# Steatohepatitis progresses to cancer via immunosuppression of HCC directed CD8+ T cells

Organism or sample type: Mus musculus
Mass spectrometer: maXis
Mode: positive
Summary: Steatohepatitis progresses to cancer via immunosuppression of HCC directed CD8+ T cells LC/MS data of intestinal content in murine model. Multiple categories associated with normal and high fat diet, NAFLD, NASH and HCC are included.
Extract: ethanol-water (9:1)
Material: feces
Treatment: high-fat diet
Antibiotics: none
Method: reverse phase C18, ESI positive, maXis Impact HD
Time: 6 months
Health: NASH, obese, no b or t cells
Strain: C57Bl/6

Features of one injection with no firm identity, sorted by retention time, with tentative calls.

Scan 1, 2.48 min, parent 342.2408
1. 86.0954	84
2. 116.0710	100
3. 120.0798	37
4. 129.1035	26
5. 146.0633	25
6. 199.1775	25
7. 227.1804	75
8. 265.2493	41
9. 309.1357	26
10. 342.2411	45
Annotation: The ion is C17H32N3O4+. This scan alone may not settle the call.

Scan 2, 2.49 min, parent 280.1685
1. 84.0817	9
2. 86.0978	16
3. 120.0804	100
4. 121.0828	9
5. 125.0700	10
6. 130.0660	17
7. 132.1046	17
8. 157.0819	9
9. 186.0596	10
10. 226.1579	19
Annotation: Tentative formulas, best first: C19H22NO+, score 0.74. Top candidate: [M+H]+ of C19H21NO. Assuming C19H22NO+: main product ions: 226.1579 C16H20N+, 130.0660 C9H8N+, 120.0804 C8H10N+, 86.0978 C5H12N+, 84.0817 C5H10N+.

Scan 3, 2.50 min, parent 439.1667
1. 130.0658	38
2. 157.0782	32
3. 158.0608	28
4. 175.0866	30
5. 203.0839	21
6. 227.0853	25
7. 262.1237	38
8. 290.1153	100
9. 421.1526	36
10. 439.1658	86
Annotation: Small ions: 130.0658 C9H8N+. Possible markers: 130.0658 (indole methylene). Tentative formulas, best first: C17H32N2O7PS+, score 0.10.

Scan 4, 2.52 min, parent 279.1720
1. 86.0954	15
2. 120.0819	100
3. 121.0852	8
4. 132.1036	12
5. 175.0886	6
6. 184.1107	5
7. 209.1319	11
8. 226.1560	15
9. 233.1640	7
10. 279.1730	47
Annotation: Tentatively H-Phe-Leu-OH, CC(C)CC(NC(=O)C(N)Cc1ccccc1)C(=O)O or a related isomer (C15H22N2O3, [M+H]+). Estimated probability 0.52.
Annotated peaks: 86.0954 C5H12N+ (loss of C10H11NO3) | 120.0819 C8H10N+ (loss of C7H13NO3) | 132.1036 C6H14NO2+ (loss of C9H9NO) | 184.1107 C13H14N+ (loss of C2H9NO3) | 233.1640 C14H21N2O+ (loss of CH2O2) | 279.1730 precursor

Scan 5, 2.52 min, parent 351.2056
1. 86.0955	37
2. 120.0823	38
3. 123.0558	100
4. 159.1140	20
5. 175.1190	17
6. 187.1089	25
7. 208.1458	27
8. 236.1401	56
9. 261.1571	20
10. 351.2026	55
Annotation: Likely formula C17H26N4O4 ([M+H]+, ion C17H27N4O4+). This scan alone may not settle the call. Estimated probability 0.83.
Annotated peaks: 86.0955 C5H12N+ | 120.0823 C8H10N+ | 123.0558 C6H7N2O+ | 159.1140 C7H15N2O2+ (loss of C10H12N2O2) | 175.1190 C6H15N4O2+ (loss of C11H12O2) | 187.1089 C8H15N2O3+ (loss of C9H12N2O) | 236.1401 C12H18N3O2+ (loss of C5H9NO2) | 351.2026 precursor

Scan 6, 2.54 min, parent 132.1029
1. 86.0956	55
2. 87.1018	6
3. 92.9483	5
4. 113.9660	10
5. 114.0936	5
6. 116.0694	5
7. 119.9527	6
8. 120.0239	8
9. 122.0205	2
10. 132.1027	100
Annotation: Likely formula C6H13NO2 ([M+H]+, ion C6H14NO2+). This scan alone may not settle the call. Estimated probability 0.88.
Structure candidates for C6H13NO2 [M+H]+, most likely first: Isoleucine, CCC(C)C(N)C(=O)O: 0.27 | Leucine, CC(C)CC(N)C(=O)O: 0.05 | none of these: 0.68
Annotated peaks: 86.0956 C5H12N+ (loss of CH2O2) | 116.0694 C5H10NO2+ (loss of CH4) | 132.1027 precursor

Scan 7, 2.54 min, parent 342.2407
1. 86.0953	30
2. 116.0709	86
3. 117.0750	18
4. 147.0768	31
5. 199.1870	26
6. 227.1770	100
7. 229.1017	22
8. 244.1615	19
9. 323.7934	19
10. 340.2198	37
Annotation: Likely formula C17H31N3O4 ([M+H]+, ion C17H32N3O4+). This scan alone may not settle the call. Estimated probability 0.92.
Annotated peaks: 86.0953 C5H12N+ | 116.0709 C5H10NO2+ | 147.0768 C5H11N2O3+ (loss of C12H21NO) | 227.1770 C12H23N2O2+ (loss of C5H9NO2)

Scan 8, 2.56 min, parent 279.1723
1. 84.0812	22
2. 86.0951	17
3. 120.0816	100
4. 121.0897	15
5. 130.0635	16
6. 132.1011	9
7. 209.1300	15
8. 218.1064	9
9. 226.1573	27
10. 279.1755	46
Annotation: Tentative composition C15H23N2O3+. Class: Carboxylic acids and derivatives. Estimated probability 0.66.
Annotated peaks: 84.0812 C5H10N+ (loss of C10H13NO3) | 86.0951 C5H12N+ (loss of C10H11NO3) | 120.0816 C8H10N+ (loss of C7H13NO3) | 130.0635 C9H8N+ (loss of C6H15NO3) | 132.1011 C6H14NO2+ (loss of C9H9NO) | 209.1300 C11H17N2O2+ (loss of C4H6O)

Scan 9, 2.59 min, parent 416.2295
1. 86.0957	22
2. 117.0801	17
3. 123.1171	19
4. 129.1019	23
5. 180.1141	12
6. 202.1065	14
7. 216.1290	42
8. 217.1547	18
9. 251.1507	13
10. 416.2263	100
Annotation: Tentative composition C20H34NO8+. This scan alone may not settle the call.

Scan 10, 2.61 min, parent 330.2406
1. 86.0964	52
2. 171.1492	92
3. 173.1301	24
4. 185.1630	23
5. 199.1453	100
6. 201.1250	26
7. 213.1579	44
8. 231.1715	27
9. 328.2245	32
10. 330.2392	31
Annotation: Likely formula C16H31N3O4 ([M+H]+, ion C16H32N3O4+). This scan alone may not settle the call. Estimated probability 0.89.
Annotated peaks: 86.0964 C5H12N+ | 171.1492 C9H19N2O+ (loss of C7H13NO3) | 173.1301 C8H17N2O2+ (loss of C8H15NO2) | 185.1630 C10H21N2O+ (loss of C6H11NO3) | 199.1453 C10H19N2O2+ (loss of C6H13NO2) | 201.1250 C9H17N2O3+ (loss of C7H15NO) | 213.1579 C11H21N2O2+ (loss of C5H11NO2) | 231.1715 C11H23N2O3+ (loss of C5H9NO) | 330.2392 precursor

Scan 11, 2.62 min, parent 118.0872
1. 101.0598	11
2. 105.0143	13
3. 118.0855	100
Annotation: Tentative composition C5H12NO2+. Possibly formed in the source.

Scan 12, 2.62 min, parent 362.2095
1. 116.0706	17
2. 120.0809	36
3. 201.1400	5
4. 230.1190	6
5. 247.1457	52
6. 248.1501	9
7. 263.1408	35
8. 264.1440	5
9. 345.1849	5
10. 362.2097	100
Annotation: Tentatively Val-Phe-Pro, CC(C)C(N)C(=O)NC(Cc1ccccc1)C(=O)N1CCCC1C(=O)O or a related isomer (C19H27N3O4, [M+H]+). Estimated probability 0.52.
Annotated peaks: 116.0706 C5H10NO2+ | 120.0809 C8H10N+ | 201.1400 C13H17N2+ (loss of C6H11NO4) | 230.1190 C14H16NO2+ (loss of C5H12N2O2) | 247.1457 C14H19N2O2+ (loss of C5H9NO2) | 263.1408 C14H19N2O3+ (loss of C5H9NO) | 362.2097 precursor

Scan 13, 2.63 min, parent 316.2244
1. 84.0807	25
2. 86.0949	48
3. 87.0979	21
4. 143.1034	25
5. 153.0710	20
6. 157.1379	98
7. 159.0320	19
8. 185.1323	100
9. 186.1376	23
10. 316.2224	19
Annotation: Tentative composition C15H30N3O4+. This scan alone may not settle the call.

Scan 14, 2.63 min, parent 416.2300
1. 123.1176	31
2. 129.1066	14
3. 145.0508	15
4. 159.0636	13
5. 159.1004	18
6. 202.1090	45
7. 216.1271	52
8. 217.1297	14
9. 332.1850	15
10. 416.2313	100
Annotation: Small ions: 123.1176 C9H15+.

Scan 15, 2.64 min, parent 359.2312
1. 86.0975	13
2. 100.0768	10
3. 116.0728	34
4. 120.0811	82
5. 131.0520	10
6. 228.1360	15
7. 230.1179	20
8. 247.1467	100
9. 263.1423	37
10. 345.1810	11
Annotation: Tentative composition C16H31N4O5+. Estimated probability 0.59.
Annotated peaks: 86.0975 C5H12N+ | 100.0768 C5H10NO+ | 120.0811 C8H10N+ | 230.1179 C14H16NO2+ (loss of C2H15N3O3) | 247.1467 C14H19N2O2+ (loss of C2H12N2O3)
